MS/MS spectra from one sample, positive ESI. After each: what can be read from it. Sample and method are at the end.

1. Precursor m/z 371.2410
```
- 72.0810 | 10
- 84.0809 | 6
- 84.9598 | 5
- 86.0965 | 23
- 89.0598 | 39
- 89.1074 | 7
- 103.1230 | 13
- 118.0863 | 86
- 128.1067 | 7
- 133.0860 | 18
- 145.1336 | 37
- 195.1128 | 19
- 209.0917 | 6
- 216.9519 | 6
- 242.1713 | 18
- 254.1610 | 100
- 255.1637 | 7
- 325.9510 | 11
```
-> Small ions: 145.1336 C7H17N2O+, 128.1067 C7H14NO+, 118.0863 C5H12NO2+, 103.1230 C5H15N2+, 89.1074 C4H13N2+, 89.0598 C4H9O2+, 86.0965 C5H12N+, 84.0809 C5H10N+, 72.0810 C4H10N+. Commonly read as 89.0598 (polyethylene glycol unit), 86.0965 (leucine or isoleucine immonium), though other structures fit. Observed at 19 s.

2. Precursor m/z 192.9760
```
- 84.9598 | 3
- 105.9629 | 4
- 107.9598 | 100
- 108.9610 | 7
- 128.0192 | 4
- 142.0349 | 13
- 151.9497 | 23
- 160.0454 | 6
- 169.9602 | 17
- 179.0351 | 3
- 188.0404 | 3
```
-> Probably not a sample metabolite as such: calcium adduct ion, CaC3H4N3O3Na+. (p = 0.76). Observed at 20 s.

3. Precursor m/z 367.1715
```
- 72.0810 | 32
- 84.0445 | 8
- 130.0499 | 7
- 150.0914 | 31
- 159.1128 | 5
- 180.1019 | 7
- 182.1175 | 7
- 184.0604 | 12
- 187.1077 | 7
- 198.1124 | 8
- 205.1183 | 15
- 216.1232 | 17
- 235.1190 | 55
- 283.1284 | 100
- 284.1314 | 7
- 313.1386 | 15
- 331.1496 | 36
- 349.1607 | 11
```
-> Ion C14H27N2O9+, likely [M+H]+ of C14H26N2O9; structure open. (p = 0.76). Observed at 20 s.
Peaks: 72.0810: C4H10N+; 84.0445: C4H6NO+; 130.0499: C5H8NO3+; 150.0914: C9H12NO+; 159.1128: C7H15N2O2+; 180.1019: C10H14NO2+; 182.1175: C10H16NO2+; 184.0604: C8H10NO4+; 187.1077: C8H15N2O3+; 198.1124: C10H16NO3+; 205.1183: C8H17N2O4+; 216.1232: C10H18NO4+; 283.1284: C13H19N2O5+ (CH8O4 lost); 313.1386: C14H21N2O6+ (3 H2O lost); 331.1496: C14H23N2O7+ (2 H2O lost); 349.1607: C14H25N2O8+ (H2O lost)

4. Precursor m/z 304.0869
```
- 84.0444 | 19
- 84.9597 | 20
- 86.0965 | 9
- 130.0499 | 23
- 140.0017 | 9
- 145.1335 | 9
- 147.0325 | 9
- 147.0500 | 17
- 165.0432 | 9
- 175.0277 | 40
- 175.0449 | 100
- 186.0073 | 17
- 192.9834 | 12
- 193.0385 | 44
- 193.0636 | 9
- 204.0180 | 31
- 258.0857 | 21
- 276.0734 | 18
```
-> Precursor loses C5H7NO3 to 175.0449. Small ions: 86.0965 C5H12N+, 84.0444 C4H6NO+. Commonly read as 84.0444 (glutamate or glutamine fragment), though other structures fit. Observed at 21 s.

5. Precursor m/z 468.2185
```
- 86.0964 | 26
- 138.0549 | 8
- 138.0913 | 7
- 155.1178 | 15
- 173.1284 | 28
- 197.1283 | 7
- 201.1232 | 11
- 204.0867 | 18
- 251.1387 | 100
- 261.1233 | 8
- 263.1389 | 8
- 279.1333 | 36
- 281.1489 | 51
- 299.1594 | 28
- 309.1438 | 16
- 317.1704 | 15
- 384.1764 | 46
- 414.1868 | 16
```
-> Ion C18H34N3O11+, likely [M+H]+ of C18H33N3O11; structure open. (p = 0.78). Observed at 25 s.
Peaks: 86.0964: C5H12N+; 138.0549: C7H8NO2+; 138.0913: C8H12NO+; 155.1178: C8H15N2O+; 173.1284: C8H17N2O2+; 197.1283: C10H17N2O2+; 201.1232: C9H17N2O3+; 204.0867: C8H14NO5+; 251.1387: C13H19N2O3+; 299.1594: C14H23N2O5+; 309.1438: C15H21N2O5+; 317.1704: C14H25N2O6+; 384.1764: C17H26N3O7+ (CH8O4 lost); 414.1868: C18H28N3O8+ (3 H2O lost)

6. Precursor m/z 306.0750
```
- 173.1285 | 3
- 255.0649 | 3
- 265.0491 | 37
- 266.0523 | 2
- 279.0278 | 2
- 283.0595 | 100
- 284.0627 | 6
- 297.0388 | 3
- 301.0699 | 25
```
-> Best ion formula, uncertain: C18H12NO4+. This ion alone may not settle the call. Much of the strong signal is not assigned to this ion. Observed at 26 s.

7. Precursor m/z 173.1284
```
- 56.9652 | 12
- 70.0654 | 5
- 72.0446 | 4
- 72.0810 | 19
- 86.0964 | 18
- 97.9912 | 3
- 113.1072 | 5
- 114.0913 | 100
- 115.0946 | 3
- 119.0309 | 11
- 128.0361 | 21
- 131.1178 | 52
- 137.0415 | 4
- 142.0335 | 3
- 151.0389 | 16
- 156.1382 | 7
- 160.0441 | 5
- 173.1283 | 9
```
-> Likely N-(4-acetamidobutyl)acetamide, CC(=O)NCCCCNC(C)=O (C8H16N2O2, [M+H]+). Likely class: Carboxylic acids and derivatives. (p = 0.74). Observed at 29 s.
Peaks: 70.0654: C4H8N+; 72.0446: C3H6NO+; 72.0810: C4H10N+; 86.0964: C5H12N+ (C3H5NO2 lost); 113.1072: C6H13N2+ (C2H4O2 lost); 114.0913: C6H12NO+ from *CCCCNC(C)=O; 131.1178: C6H15N2O+ (C2H2O lost); 173.1283: precursor
Candidates for C8H16N2O2 [M+H]+, with the chance of each: N-(4-acetamidobutyl)acetamide, CC(=O)NCCCCNC(C)=O 0.74; none of these 0.26

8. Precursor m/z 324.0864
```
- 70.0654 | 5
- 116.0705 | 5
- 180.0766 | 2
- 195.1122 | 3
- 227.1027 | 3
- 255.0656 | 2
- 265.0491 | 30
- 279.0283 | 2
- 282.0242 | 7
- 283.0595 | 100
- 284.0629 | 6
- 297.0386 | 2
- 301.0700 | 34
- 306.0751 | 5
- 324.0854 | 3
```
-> Best ion formula, uncertain: C18H14NO5+. (p = 0.80). Observed at 29 s.
Peaks: 265.0491: C16H9O4+ (C2H5NO lost); 283.0595: C16H11O5+ (C2H3N lost); 306.0751: C18H12NO4+ (H2O lost); 324.0854: precursor

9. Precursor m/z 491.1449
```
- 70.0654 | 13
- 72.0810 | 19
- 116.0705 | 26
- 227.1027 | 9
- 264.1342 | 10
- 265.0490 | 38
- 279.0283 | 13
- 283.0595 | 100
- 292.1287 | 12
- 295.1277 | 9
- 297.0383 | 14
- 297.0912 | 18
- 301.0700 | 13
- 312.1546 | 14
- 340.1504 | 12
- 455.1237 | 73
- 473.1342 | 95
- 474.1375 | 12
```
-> Best ion formula, uncertain: C26H23N2O8+. (p = 0.59). Observed at 29 s.
Peaks: 70.0654: C4H8N+; 72.0810: C4H10N+; 116.0705: C5H10NO2+; 227.1027: C10H15N2O4+; 265.0490: C16H9O4+; 283.0595: C16H11O5+; 297.0383: C16H9O6+; 297.0912: C21H13O2+; 301.0700: C16H13O6+; 455.1237: C26H19N2O6+ (2 H2O lost); 473.1342: C26H21N2O7+ (H2O lost)

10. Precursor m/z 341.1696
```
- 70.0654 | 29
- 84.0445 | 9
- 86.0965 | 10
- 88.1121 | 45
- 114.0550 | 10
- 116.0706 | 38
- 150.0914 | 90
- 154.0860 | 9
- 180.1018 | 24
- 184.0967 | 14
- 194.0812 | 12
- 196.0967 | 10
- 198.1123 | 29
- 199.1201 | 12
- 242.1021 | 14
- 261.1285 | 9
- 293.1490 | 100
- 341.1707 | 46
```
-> Tentatively Miridesap, O=C(O)C1CCCN1C(=O)CCCCC(=O)N1CCCC1C(=O)O (C16H24N2O6, [M+H]+). (p = 0.56). Observed at 30 s.
Peaks: 70.0654: C4H8N+; 84.0445: C4H6NO+; 86.0965: C5H12N+; 88.1121: C5H14N+; 114.0550: C5H8NO2+; 116.0706: C5H10NO2+; 150.0914: C9H12NO+; 154.0860: C8H12NO2+; 180.1018: C10H14NO2+; 184.0967: C9H14NO3+; 194.0812: C10H12NO3+; 196.0967: C10H14NO3+; 198.1123: C10H16NO3+; 242.1021: C11H16NO5+ (C5H9NO lost); 293.1490: C15H21N2O4+ (CH4O2 lost); 341.1707: precursor
Candidates for C16H24N2O6 [M+H]+, with the chance of each: Miridesap, O=C(O)C1CCCN1C(=O)CCCCC(=O)N1CCCC1C(=O)O 0.56; CCC(C)C(NC(=O)C1OC1C(C)=O)C(=O)N1CCCC1C(=O)O 0.04; none of these 0.40

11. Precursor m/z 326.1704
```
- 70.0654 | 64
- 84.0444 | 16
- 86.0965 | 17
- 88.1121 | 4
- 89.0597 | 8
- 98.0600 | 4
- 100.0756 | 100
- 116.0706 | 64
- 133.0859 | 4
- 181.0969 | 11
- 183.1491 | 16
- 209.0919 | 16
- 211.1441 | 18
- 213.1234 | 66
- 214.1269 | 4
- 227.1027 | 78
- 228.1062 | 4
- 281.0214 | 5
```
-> Ion C15H24N3O5+, likely [M+H]+ of C15H23N3O5; structure open. (p = 0.85). Observed at 31 s.
Peaks: 70.0654: C4H8N+; 84.0444: C4H6NO+; 86.0965: C5H12N+; 88.1121: C5H14N+; 89.0597: C4H9O2+; 98.0600: C5H8NO+; 100.0756: C5H10NO+; 116.0706: C5H10NO2+; 181.0969: C9H13N2O2+; 183.1491: C10H19N2O+; 209.0919: C10H13N2O3+; 211.1441: C11H19N2O2+; 213.1234: C10H17N2O3+; 227.1027: C10H15N2O4+ (C5H9NO lost)
Candidates for C15H23N3O5 [M+H]+, with the chance of each: O=C(O)C1CCCN1C(=O)C1CCCN1C(=O)C1CC(O)CN1 0.13; NC(CCC(=O)O)C(=O)N1CCCC1C(=O)N1CCCC1C=O (in silico) 0.03; none of these 0.84

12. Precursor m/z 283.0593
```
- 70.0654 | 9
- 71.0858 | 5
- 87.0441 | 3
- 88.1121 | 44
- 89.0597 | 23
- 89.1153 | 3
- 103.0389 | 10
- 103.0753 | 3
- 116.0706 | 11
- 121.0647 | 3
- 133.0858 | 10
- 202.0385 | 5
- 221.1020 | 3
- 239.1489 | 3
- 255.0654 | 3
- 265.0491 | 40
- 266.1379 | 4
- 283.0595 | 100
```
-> Precursor loses H2O to 265.0491. Tentative formulas, best first: C8H15N2O7S+ 0.89. Top candidate: [M+H]+ of C8H14N2O7S. Under C8H15N2O7S+: peaks explained: 265.0491 C8H13N2O6S+, 255.0654 C7H15N2O6S+, 202.0385 C4H12NO6S+, 121.0647 C8H9O+, 116.0706 C5H10NO2+, 103.0753 C5H11O2+, 103.0389 C4H7O3+, 89.0597 C4H9O2+, 88.1121 C5H14N+, 87.0441 C4H7O2+, 71.0858 C5H11+, 70.0654 C4H8N+. Observed at 31 s.

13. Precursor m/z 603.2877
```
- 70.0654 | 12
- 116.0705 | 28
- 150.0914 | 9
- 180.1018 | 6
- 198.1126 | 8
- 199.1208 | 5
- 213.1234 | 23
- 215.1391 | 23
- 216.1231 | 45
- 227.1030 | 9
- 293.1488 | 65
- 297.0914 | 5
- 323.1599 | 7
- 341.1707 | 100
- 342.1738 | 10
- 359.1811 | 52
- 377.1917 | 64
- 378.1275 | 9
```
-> Small ions: 150.0914 C9H12NO+, 116.0705 C5H10NO2+, 70.0654 C4H8N+. Observed at 33 s.

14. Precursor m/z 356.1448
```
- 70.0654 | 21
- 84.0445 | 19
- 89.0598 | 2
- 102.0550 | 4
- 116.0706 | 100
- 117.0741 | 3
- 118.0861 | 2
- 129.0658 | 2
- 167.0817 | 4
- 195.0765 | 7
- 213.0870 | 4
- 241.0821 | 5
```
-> Ion C15H22N3O7+, likely [M+H]+ of C15H21N3O7; structure open. (p = 0.73). Observed at 37 s.
Peaks: 70.0654: C4H8N+; 84.0445: C4H6NO+; 116.0706: C5H10NO2+; 195.0765: C9H11N2O3+; 213.0870: C9H13N2O4+; 241.0821: C10H13N2O5+
Candidates, with the chance of each: Glu-Glu-Pro, NC(CCC(=O)O)C(=O)NC(CCC(=O)O)C(=O)N1CCCC1C(=O)O as [M+H-H2O]+ 0.18; O=C(O)CCC(NC(=O)C1CCC(=O)N1)C(=O)N1CCCC1C(=O)O as [M+H]+ (in silico) 0.13; none of these 0.69

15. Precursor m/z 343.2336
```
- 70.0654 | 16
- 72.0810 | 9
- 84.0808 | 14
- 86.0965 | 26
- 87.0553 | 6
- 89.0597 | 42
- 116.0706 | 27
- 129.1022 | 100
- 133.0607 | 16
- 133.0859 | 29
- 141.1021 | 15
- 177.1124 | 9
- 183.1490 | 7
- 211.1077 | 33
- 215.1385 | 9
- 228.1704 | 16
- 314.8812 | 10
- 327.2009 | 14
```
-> Ion C16H31N4O4+, likely [M+H]+ of C16H30N4O4; structure open. (p = 0.83). Observed at 44 s.
Peaks: 70.0654: C4H8N+; 72.0810: C4H10N+; 84.0808: C5H10N+; 86.0965: C5H12N+; 87.0553: C3H7N2O+; 116.0706: C5H10NO2+; 129.1022: C6H13N2O+; 133.0607: C4H9N2O3+; 141.1021: C7H13N2O+; 183.1490: C10H19N2O+; 211.1077: C10H15N2O3+; 215.1385: C10H19N2O3+; 228.1704: C11H22N3O2+
Candidates for C16H30N4O4 [M+H]+, with the chance of each: Lys-Pro-Val, CC(C)C(NC(=O)C1CCCN1C(=O)C(N)CCCCN)C(=O)O 0.14; Pro-Lys-Val, CC(C)C(NC(=O)C(CCCCN)NC(=O)C1CCCN1)C(=O)O 0.12; Lys-Val-Pro, CC(C)C(NC(=O)C(N)CCCCN)C(=O)N1CCCC1C(=O)O 0.11; none of these 0.63

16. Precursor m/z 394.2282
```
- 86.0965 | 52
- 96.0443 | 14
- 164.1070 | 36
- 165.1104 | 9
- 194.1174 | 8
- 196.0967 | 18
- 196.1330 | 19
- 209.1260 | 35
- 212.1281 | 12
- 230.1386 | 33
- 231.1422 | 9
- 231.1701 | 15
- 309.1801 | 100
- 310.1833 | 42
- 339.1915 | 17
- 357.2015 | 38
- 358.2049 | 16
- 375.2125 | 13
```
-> Small ions: 164.1070 C10H14NO+, 96.0443 C5H6NO+, 86.0965 C5H12N+. Commonly read as 86.0965 (leucine or isoleucine immonium), though other structures fit. Observed at 44 s.

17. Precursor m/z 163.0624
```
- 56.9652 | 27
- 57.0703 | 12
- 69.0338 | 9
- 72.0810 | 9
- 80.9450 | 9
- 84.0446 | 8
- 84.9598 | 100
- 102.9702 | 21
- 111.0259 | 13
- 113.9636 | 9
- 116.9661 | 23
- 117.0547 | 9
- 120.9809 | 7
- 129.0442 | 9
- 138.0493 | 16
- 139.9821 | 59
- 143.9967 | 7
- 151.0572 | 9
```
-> Small ions: 84.0446 C4H6NO+, 72.0810 C4H10N+, 69.0338 C4H5O+, 57.0703 C4H9+. Observed at 45 s.

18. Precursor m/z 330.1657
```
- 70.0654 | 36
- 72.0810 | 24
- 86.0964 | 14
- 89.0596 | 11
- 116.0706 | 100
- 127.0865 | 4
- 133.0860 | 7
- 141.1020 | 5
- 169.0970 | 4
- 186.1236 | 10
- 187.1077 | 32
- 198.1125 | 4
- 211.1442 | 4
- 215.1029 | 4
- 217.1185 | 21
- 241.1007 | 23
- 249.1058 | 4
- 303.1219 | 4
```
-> [M+H]+ of C14H23N3O6; a weak lead is Asp-Val-Pro, CC(C)C(NC(=O)C(N)CC(=O)O)C(=O)N1CCCC1C(=O)O or something close to it. Likely class: Carboxylic acids and derivatives. (p = 0.63). Observed at 49 s.
Peaks: 70.0654: C4H8N+; 72.0810: C4H10N+; 86.0964: C5H12N+; 89.0596: C4H9O2+; 116.0706: C5H10NO2+; 141.1020: C7H13N2O+; 186.1236: C8H16N3O2+; 187.1077: C8H15N2O3+; 211.1442: C11H19N2O2+; 217.1185: C9H17N2O4+
Candidates for C14H23N3O6 [M+H]+, with the chance of each: Asp-Val-Pro, CC(C)C(NC(=O)C(N)CC(=O)O)C(=O)N1CCCC1C(=O)O 0.63; none of these 0.37

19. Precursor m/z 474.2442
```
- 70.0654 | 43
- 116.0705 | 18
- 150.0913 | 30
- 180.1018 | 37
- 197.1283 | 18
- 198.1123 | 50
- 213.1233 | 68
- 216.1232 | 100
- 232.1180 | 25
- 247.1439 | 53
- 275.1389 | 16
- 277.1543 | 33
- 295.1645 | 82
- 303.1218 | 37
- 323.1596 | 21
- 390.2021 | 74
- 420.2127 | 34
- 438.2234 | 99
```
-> Ion C21H36N3O9+, likely [M+H]+ of C21H35N3O9; structure open. (p = 0.84). Observed at 56 s.
Peaks: 70.0654: C4H8N+; 116.0705: C5H10NO2+; 150.0913: C9H12NO+; 180.1018: C10H14NO2+; 197.1283: C10H17N2O2+; 198.1123: C10H16NO3+; 213.1233: C10H17N2O3+; 216.1232: C10H18NO4+; 232.1180: C10H18NO5+; 247.1439: C14H19N2O2+; 277.1543: C15H21N2O3+; 295.1645: C15H23N2O4+; 323.1596: C16H23N2O5+; 390.2021: C20H28N3O5+ (CH8O4 lost); 420.2127: C21H30N3O6+ (3 H2O lost); 438.2234: C21H32N3O7+ (2 H2O lost)
Candidates for C21H35N3O9 [M+H]+, with the chance of each: CC(C)C(NCC(=O)C(O)C(O)C(O)CO)C(=O)N1CCCC1C(=O)N1CCCC1C(=O)O (in silico) 0.21; none of these 0.79

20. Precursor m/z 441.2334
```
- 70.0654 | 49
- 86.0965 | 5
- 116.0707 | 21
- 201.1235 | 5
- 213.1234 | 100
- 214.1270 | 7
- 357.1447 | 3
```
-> Ion C20H33N4O7+, likely [M+H]+ of C20H32N4O7; structure open. Likely class: Polypeptides. (p = 0.89). Observed at 60 s.
Peaks: 70.0654: C4H8N+; 86.0965: C5H12N+; 116.0707: C5H10NO2+; 201.1235: C9H17N2O3+; 213.1234: C10H17N2O3+
Candidates for C20H32N4O7 [M+H]+, with the chance of each: CCC(C)C(NC(=O)C(N)CC(=O)O)C(=O)N1CCCC1C(=O)N1CCCC1C(=O)O (in silico) 0.04; CC(C)CC(N)C(=O)NC(CC(=O)O)C(=O)N1CCCC1C(=O)N1CCCC1C(=O)O (in silico) 0.03; CC(C)CC(NC(=O)C(N)CC(=O)O)C(=O)N1CCCC1C(=O)N1CCCC1C(=O)O (in silico) 0.03; none of these 0.90

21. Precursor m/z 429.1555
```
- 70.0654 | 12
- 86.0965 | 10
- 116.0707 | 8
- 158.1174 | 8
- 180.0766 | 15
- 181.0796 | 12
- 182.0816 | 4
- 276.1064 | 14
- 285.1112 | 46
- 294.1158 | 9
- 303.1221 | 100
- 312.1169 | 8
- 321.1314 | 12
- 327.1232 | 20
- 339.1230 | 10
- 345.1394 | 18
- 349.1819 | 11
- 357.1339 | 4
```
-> Small ions: 158.1174 C8H16NO2+, 116.0707 C5H10NO2+, 86.0965 C5H12N+, 70.0654 C4H8N+. Observed at 64 s.

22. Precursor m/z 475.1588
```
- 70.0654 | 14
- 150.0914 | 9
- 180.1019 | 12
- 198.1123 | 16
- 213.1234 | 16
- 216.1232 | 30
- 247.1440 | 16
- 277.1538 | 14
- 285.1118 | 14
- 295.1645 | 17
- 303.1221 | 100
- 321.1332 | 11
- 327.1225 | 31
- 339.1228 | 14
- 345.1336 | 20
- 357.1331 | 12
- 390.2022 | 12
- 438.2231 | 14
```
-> Small ions: 150.0914 C9H12NO+, 70.0654 C4H8N+. Tentative formulas, best first: C23H24N4NaO6+ 0.09. Observed at 68 s.

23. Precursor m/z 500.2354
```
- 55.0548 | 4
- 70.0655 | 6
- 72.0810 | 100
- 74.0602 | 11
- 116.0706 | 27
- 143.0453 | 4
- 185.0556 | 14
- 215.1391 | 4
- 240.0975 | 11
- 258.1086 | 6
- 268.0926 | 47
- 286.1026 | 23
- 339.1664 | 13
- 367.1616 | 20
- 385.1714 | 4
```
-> Best ion formula, uncertain: C21H34N5O9+. (p = 0.69). Observed at 76 s.
Peaks: 70.0655: C4H8N+; 72.0810: C4H10N+; 74.0602: C3H8NO+; 116.0706: C5H10NO2+; 143.0453: C5H7N2O3+; 185.0556: C7H9N2O4+; 240.0975: C10H14N3O4+; 258.1086: C10H16N3O5+; 268.0926: C11H14N3O5+; 286.1026: C11H16N3O6+; 339.1664: C15H23N4O5+; 367.1616: C16H23N4O6+; 385.1714: C16H25N4O7+

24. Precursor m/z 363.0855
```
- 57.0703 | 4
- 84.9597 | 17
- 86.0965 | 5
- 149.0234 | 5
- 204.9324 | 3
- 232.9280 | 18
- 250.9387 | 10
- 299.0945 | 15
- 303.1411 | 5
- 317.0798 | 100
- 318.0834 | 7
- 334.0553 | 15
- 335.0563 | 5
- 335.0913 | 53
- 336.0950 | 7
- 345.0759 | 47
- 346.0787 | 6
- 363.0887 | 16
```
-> Precursor loses H2O to 345.0759, CO to 335.0913, CH2O2 to 317.0798. Tentative formulas, best first: C21H15O6+ 0.95. Under C21H15O6+: assigned ions: 345.0759 C21H13O5+, 335.0913 C20H15O5+, 317.0798 C20H13O4+, 149.0234 C8H5O3+. Observed at 77 s.

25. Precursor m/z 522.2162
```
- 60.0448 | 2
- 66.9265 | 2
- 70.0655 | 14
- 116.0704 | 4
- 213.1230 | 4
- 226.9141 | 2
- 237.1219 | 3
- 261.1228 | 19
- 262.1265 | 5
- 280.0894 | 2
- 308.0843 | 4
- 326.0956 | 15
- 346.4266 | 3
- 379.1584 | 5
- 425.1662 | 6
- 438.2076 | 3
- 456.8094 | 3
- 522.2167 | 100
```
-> Small ions: 116.0704 C5H10NO2+, 70.0655 C4H8N+, 60.0448 C2H6NO+. Commonly read as 70.0655 (proline immonium), though other structures fit. Observed at 81 s.

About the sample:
Sample origin: Homo sapiens
MS platform: Q Exactive
Study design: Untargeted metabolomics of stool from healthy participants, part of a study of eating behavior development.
Sample: method: C18 RP-UHPLC, Q Exactive, positive mode; clinical group: healthy; material: stool; extract: ethanol-water (9:1)
Title: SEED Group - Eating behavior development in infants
